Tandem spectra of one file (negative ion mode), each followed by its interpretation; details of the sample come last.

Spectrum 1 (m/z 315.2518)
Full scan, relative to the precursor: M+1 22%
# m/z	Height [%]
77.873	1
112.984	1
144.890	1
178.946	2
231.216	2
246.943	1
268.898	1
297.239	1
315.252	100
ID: Ion formula probably C18H35O4-. A better scan would help confirm this. Retention time: 2.6 min. Collision energy 25.

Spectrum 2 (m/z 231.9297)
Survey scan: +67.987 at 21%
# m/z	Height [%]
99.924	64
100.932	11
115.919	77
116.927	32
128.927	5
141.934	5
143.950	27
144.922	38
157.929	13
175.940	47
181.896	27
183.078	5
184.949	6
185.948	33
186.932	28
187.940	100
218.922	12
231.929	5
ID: Likely inorganic or metal-containing ion. Estimated probability 0.80. Retention time: 2.6 min. Collision energy 25.

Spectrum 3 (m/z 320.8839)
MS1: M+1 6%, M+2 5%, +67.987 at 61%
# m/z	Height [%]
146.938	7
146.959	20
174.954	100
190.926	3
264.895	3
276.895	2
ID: Likely inorganic or metal-containing ion. Estimated probability 0.80. Retention time: 2.6 min. Collision energy 25.

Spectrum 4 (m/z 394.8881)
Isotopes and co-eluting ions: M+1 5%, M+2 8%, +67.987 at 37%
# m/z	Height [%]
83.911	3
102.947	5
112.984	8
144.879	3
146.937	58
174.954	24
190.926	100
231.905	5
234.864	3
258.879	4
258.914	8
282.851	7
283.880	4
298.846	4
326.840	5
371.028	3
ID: Likely inorganic or metal-containing ion. Estimated probability 0.80. Retention time: 2.7 min. Collision energy 25.

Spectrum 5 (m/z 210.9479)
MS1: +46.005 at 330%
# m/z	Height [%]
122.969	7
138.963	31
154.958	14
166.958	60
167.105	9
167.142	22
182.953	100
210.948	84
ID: Likely inorganic or metal-containing ion. Estimated probability 0.80. Retention time: 2.7 min. Collision energy 25.

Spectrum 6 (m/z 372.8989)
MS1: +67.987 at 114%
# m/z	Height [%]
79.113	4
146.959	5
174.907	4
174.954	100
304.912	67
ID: Likely inorganic or metal-containing ion. A better scan would help confirm this. Estimated probability 0.78. Retention time: 2.7 min. Collision energy 25.

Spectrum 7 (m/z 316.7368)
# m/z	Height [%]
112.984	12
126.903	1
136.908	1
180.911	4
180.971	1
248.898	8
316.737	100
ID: Likely inorganic or metal-containing ion. Estimated probability 0.80. Retention time: 2.7 min. Collision energy 25.

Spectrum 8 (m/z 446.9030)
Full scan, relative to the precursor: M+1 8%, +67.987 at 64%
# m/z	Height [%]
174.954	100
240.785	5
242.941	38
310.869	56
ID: Likely inorganic or metal-containing ion. Estimated probability 0.80. Retention time: 2.7 min. Collision energy 25.

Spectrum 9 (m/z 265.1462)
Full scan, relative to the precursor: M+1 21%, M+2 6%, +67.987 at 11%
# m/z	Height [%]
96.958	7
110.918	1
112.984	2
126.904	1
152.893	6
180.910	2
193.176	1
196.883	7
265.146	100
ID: Likely inorganic or metal-containing ion. Estimated probability 0.80. Retention time: 2.7 min. Collision energy 25.

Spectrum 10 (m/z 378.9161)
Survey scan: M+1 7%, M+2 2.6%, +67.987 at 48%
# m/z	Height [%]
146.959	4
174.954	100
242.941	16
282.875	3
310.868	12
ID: Likely inorganic or metal-containing ion. Estimated probability 0.80. Retention time: 2.7 min. Collision energy 25.

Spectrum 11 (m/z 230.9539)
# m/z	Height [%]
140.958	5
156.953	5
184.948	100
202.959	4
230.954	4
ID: Likely inorganic or metal-containing ion. Estimated probability 0.80. Retention time: 2.7 min. Collision energy 25.

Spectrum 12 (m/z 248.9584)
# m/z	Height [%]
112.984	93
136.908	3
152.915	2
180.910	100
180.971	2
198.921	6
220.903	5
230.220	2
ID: Likely inorganic or metal-containing ion. Estimated probability 0.80. The spectrum may be mixed. Retention time: 2.7 min. Collision energy 25.

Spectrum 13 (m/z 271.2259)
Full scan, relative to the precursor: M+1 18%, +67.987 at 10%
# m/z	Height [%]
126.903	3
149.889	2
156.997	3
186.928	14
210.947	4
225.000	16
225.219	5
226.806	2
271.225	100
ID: Ion formula probably C16H31O3-. Retention time: 2.7 min. Collision energy 25.

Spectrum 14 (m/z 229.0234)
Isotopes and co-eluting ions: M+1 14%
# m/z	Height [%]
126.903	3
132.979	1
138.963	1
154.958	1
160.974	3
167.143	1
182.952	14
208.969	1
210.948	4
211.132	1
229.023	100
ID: Likely inorganic or metal-containing ion. Estimated probability 0.80. Retention time: 2.7 min. Collision energy 25.

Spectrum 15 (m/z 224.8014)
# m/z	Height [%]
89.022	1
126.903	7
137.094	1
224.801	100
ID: Likely inorganic or metal-containing ion. A better scan would help confirm this. Estimated probability 0.78. Retention time: 2.7 min. Collision energy 25.

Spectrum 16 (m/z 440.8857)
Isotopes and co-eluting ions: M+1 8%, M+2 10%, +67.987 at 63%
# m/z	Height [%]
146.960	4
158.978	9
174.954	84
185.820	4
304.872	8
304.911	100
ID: Likely inorganic or metal-containing ion. A better scan would help confirm this. Estimated probability 0.78. Retention time: 2.7 min. Collision energy 25.

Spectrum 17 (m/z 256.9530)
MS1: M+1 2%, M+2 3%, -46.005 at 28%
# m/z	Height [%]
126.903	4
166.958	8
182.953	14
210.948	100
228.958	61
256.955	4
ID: Likely inorganic or metal-containing ion. Estimated probability 0.80. Retention time: 2.8 min. Collision energy 25.

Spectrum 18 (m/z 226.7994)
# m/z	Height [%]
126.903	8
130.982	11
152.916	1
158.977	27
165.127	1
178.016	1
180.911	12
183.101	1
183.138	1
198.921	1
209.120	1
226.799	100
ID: Likely inorganic or metal-containing ion. Estimated probability 0.80. The spectrum may be mixed. Retention time: 2.8 min. Collision energy 25.

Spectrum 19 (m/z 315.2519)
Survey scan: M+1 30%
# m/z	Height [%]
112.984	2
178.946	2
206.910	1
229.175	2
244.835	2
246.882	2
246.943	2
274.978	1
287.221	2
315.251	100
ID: Ion formula probably C18H35O4-. Retention time: 2.8 min. Collision energy 25.

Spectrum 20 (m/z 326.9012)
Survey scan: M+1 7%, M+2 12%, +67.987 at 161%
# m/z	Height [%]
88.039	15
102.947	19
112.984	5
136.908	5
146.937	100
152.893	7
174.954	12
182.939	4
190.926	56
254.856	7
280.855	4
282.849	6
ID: Likely inorganic or metal-containing ion. Estimated probability 0.80. Retention time: 2.8 min. Collision energy 25.

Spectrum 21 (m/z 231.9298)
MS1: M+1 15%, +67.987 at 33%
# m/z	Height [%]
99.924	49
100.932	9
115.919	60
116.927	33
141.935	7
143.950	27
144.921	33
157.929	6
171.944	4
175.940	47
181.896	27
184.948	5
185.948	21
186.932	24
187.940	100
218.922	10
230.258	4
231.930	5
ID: Likely inorganic or metal-containing ion. Estimated probability 0.80. Retention time: 2.8 min. Collision energy 25.

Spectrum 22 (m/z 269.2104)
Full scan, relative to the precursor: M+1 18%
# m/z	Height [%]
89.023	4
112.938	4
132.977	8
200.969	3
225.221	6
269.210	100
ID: Ion formula probably C16H29O3-. A better scan would help confirm this. Retention time: 2.8 min. Collision energy 25.

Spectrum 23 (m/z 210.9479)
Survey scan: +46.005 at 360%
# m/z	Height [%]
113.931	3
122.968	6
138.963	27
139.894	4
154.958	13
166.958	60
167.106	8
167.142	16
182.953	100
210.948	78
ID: Likely inorganic or metal-containing ion. Estimated probability 0.80. Retention time: 2.8 min. Collision energy 25.

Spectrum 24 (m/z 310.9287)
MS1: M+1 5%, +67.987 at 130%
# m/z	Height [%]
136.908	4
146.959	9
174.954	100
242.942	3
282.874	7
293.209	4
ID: Likely inorganic or metal-containing ion. Estimated probability 0.80. Retention time: 2.8 min. Collision energy 25.

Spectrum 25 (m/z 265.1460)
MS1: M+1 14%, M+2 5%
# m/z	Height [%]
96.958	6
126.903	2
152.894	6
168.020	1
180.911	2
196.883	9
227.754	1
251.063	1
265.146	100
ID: Likely inorganic or metal-containing ion. Estimated probability 0.80. Retention time: 2.8 min. Collision energy 25.

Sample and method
MS platform: Thermo Q Exactive Plus Orbitrap
Sample metadata: method: negative mode, reversed phase C18; run type: pooled QC; material: Liver; chromatography: Reversed phase; ACQUITY UPLC CSH C18 (100 x 2.1mm,1.7um)
Project: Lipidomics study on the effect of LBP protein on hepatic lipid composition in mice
